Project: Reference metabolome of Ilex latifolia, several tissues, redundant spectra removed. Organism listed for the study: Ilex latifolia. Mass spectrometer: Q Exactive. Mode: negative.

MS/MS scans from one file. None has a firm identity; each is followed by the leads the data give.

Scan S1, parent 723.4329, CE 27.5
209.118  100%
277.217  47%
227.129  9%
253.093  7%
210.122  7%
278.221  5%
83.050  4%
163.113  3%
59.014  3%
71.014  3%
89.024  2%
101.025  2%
Tentative formulas, best first: C39H63O12- 0.90. Assuming C39H63O12-: fragment formulas: 277.217 C18H29O2-, 253.093 C9H17O8-, 227.129 C12H19O4-, 209.118 C12H17O3-, 83.050 C5H7O-. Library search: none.

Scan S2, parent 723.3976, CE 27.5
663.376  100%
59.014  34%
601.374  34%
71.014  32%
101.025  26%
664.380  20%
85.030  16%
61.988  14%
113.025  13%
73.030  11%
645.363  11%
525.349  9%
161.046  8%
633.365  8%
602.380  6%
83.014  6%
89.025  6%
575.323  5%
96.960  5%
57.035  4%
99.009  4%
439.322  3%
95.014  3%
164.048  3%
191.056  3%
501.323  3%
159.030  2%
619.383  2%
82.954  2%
Ion formula probably C38H59O13-.
Peaks:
- 59.014 C2H3O2-
- 71.014 C3H3O2-
- 73.030 C3H5O2-
- 83.014 C4H3O2-
- 85.030 C4H5O2-
- 89.025 C3H5O3-
- 101.025 C4H5O3-
- 113.025 C5H5O3-
- 161.046 C6H9O5-
- 575.323 C32H47O9-
- 601.374 C35H53O8-
- 633.365 C35H53O10- loss of C3H6O3
- 663.376 C36H55O11- loss of C2H4O2

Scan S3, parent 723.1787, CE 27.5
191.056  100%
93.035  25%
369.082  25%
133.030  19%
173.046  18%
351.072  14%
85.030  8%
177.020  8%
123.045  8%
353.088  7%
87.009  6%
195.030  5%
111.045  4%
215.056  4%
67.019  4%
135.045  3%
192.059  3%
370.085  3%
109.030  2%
[M-H]- of C32H36O19; a weak lead is O=C(C=Cc1ccc(OC(C(=O)OC2CC(O)(C(=O)O)CC(O)C2O)C(O)c2ccc(O)c(O)c2)c(O)c1)OC1CC(O)(C(=O)O)CC(O)C1O or something close to it. Likely class: Organooxygen compounds.
Peaks:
- 85.030 C4H5O2-
- 87.009 C3H3O3-
- 93.035 C6H5O-
- 111.045 C6H7O2-
- 123.045 C7H7O2-
- 133.030 C8H5O2-
- 173.046 C7H9O5-
- 177.020 C9H5O4-
- 191.056 C7H11O6-
- 195.030 C9H7O5-
- 351.072 C16H15O9-
- 353.088 C16H17O9-
- 369.082 C16H17O10-
Structure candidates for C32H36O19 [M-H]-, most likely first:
- O=C(C=Cc1ccc(OC(C(=O)OC2CC(O)(C(=O)O)CC(O)C2O)C(O)c2ccc(O)c(O)c2)c(O)c1)OC1CC(O)(C(=O)O)CC(O)C1O 24%
- other 76%

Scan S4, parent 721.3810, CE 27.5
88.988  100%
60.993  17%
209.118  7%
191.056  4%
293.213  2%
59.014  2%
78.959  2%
Ion formula probably C38H57O13-.
Peaks:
- 60.993 CHO3-
- 88.988 C2HO4-
- 209.118 C12H17O3-

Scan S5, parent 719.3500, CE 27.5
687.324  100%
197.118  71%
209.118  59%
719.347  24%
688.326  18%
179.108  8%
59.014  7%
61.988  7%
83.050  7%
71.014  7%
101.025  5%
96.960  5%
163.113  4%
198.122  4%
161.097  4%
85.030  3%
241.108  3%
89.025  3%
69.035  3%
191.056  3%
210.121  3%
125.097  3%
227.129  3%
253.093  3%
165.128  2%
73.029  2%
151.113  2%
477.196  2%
Ion formula probably C34H55O16-.
Peaks:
- 59.014 C2H3O2-
- 71.014 C3H3O2-
- 83.050 C5H7O-
- 101.025 C4H5O3-
- 163.113 C11H15O-
- 179.108 C11H15O2-
- 197.118 C11H17O3-
- 209.118 C12H17O3-
- 687.324 C33H51O15- loss of CH4O
- 719.347 precursor

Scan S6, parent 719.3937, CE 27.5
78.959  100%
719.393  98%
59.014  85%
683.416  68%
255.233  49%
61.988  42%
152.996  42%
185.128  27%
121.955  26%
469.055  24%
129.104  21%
Fragments with one fitting formula: 129.104 C6H13N2O-, 59.014 C2H3O2-. No formula scored well. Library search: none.

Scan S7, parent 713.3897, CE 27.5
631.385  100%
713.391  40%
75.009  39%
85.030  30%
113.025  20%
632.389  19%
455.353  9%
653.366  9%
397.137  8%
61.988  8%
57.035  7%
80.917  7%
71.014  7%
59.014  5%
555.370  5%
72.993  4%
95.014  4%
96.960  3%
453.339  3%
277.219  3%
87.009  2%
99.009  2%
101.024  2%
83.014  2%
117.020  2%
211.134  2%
Fragments with one fitting formula: 113.025 C5H5O3-, 85.030 C4H5O2-, 75.009 C2H3O3-, 71.014 C3H3O2-, 57.035 C3H5O-. Often a marker: 113.025 (hexuronic acid or hexose fragment); isomers are possible. No formula scored well. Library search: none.

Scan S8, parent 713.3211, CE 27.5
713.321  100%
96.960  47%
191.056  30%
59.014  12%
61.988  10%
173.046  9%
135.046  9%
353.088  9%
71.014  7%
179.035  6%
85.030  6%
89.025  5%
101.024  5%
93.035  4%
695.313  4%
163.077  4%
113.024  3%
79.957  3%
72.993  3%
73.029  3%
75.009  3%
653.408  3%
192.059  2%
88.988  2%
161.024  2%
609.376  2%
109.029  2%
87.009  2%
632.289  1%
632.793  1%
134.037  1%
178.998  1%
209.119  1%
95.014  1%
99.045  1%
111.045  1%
Fragments with one fitting formula: 113.024 C5H5O3-, 101.024 C4H5O3-, 93.035 C6H5O-, 89.025 C3H5O3-, 85.030 C4H5O2-, 75.009 C2H3O3-, 73.029 C3H5O2-, 72.993 C2HO3-, 71.014 C3H3O2-, 59.014 C2H3O2-. Tentative formulas, best first: C35H53O13S- 0.37. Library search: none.

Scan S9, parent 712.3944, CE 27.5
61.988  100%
Tentative formulas, best first: C33H62NO13S- 0.28. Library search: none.

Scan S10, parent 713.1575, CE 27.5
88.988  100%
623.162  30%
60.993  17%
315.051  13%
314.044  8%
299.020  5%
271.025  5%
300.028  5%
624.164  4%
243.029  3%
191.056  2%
Ion formula probably C30H33O20-.
Peaks:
- 60.993 CHO3-
- 88.988 C2HO4-
- 315.051 C16H11O7-
- 623.162 C28H31O16- loss of C2H2O4

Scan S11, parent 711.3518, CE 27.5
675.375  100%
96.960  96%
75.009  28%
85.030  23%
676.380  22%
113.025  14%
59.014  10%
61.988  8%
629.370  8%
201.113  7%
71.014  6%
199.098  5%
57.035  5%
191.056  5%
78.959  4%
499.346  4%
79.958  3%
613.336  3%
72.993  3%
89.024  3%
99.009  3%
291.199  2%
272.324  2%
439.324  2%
Ion formula probably C37H56ClO11-.
Peaks:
- 57.035 C3H5O-
- 59.014 C2H3O2-
- 71.014 C3H3O2-
- 75.009 C2H3O3-
- 85.030 C4H5O2-
- 113.025 C5H5O3-
- 191.056 C7H11O6-
- 199.098 C10H15O4-
- 201.113 C10H17O4-
- 629.370 C36H53O9- loss of CH3ClO2
- 675.375 C37H55O11- loss of HCl

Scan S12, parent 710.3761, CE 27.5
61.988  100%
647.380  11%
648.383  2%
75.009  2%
Tentative formulas, best first: C36H56NO13- 0.88. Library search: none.

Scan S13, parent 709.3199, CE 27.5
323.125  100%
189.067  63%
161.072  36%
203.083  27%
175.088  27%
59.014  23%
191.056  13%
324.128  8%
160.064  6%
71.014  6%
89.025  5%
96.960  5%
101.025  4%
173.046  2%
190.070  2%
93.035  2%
Fragments with one fitting formula: 89.025 C3H5O3-, 71.014 C3H3O2-, 59.014 C2H3O2-. Tentative formulas, best first: C34H49N2O14- 0.11. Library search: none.

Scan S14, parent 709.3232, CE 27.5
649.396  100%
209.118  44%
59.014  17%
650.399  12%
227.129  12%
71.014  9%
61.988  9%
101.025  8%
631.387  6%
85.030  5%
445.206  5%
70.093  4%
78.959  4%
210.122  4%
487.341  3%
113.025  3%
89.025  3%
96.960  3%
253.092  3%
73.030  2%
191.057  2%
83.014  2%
Fragments with one fitting formula: 101.025 C4H5O3-, 85.030 C4H5O2-, 71.014 C3H3O2-, 59.014 C2H3O2-. No formula scored well. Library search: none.

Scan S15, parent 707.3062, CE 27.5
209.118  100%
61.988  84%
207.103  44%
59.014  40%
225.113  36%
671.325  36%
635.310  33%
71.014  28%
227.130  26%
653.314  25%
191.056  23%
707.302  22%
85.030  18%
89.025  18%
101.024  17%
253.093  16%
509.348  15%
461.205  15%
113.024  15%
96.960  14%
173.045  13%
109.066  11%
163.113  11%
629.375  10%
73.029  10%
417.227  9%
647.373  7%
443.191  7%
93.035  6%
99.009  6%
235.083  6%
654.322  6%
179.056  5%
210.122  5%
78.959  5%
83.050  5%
Fragments with one fitting formula: 163.113 C11H15O-, 113.024 C5H5O3-, 109.066 C7H9O-, 101.024 C4H5O3-, 99.009 C4H3O3-, 93.035 C6H5O-, 89.025 C3H5O3-, 85.030 C4H5O2-, 83.050 C5H7O-, 73.029 C3H5O2-, 71.014 C3H3O2-, 59.014 C2H3O2-. Often a marker: 89.025 (lactate); isomers are possible. No formula scored well. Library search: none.

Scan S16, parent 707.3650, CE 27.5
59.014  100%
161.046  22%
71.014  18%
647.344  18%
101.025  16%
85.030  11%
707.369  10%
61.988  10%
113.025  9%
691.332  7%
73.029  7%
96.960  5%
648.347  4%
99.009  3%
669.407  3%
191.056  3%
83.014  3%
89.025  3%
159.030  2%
Ion formula probably C37H55O13-.
Peaks:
- 59.014 C2H3O2-
- 71.014 C3H3O2-
- 73.029 C3H5O2-
- 85.030 C4H5O2-
- 101.025 C4H5O3-
- 113.025 C5H5O3-
- 161.046 C6H9O5-
- 647.344 C35H51O11- loss of C2H4O2
- 707.369 precursor
